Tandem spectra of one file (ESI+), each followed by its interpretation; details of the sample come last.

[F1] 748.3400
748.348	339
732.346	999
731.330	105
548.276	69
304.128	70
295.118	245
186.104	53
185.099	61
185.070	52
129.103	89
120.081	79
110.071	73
By mass alone: 129.103 C6H13N2O+, 120.081 C8H10N+. Observed at 467 s.

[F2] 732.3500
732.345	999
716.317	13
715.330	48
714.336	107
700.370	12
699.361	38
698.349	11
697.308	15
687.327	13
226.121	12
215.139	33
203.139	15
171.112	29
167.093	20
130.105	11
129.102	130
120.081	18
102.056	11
By mass alone: 120.081 C8H10N+, 102.056 C4H8NO2+. Observed at 469 s.

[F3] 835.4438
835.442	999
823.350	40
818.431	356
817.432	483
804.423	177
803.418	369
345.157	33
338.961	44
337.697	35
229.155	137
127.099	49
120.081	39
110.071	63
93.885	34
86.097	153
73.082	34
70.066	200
By mass alone: 127.099 C5H11N4+, 120.081 C8H10N+, 110.071 C5H8N3+, 86.097 C5H12N+, 70.066 C4H8N+. Observed at 465 s.

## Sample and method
Source: Theonella swinhoei
Instrument: Q Exactive
Preparation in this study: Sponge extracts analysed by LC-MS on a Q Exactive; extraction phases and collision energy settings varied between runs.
Title: Theonella swinhoei (white chemotype)
